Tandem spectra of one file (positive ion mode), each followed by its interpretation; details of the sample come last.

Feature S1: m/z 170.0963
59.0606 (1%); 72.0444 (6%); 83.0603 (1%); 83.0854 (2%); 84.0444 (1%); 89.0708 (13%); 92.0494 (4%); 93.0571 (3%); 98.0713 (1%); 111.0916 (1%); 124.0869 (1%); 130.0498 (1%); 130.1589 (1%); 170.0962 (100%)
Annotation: Ion formula probably C12H12N+. RT 9.8 min.

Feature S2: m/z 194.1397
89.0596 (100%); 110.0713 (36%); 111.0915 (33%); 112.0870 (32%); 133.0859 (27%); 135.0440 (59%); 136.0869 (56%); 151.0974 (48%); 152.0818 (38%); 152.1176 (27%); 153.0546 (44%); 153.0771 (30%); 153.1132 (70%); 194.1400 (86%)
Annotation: Ion formula probably C9H16N5+. RT 9.8 min.
Assigned peaks: m/z 110.0713 C5H8N3+ (C4H8N2 lost); m/z 111.0915 C6H11N2+ (C3H5N3 lost); m/z 112.0870 C5H10N3+ (C4H6N2 lost); m/z 136.0869 C7H10N3+ (C2H6N2 lost); m/z 151.0974 C7H11N4+ (C2H5N lost); m/z 152.1176 C8H14N3+ (CH2N2 lost); m/z 153.1132 C7H13N4+ (C2H3N lost); m/z 194.1400 C9H16N5+ (precursor)

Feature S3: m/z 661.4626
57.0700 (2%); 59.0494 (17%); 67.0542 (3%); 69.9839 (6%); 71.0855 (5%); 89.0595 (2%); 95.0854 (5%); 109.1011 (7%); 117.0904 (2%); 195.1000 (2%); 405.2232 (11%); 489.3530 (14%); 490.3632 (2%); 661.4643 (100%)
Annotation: Ion formula probably C37H66NaO8+. RT 9.9 min.
Assigned peaks: m/z 57.0700 C4H9+; m/z 59.0494 C3H7O+; m/z 67.0542 C5H7+; m/z 71.0855 C5H11+; m/z 95.0854 C7H11+; m/z 109.1011 C8H13+; m/z 117.0904 C6H13O2+; m/z 195.1000 C9H16NaO3+; m/z 405.2232 C21H34NaO6+; m/z 489.3530 C28H50NaO5+ (C9H16O3 lost); m/z 661.4643 C37H66NaO8+ (precursor)

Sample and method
Source given for the study: built environment
Instrument: Q Exactive
Preparation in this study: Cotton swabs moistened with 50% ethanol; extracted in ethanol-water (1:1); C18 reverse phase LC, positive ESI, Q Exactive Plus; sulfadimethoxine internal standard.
Material: metal surface swab
Method: C18 positive ESI Q Exactive Plus
Setting: office building
Surface location: flag
Extract: 50% ethanol
Study: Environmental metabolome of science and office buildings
Keywords: built environment
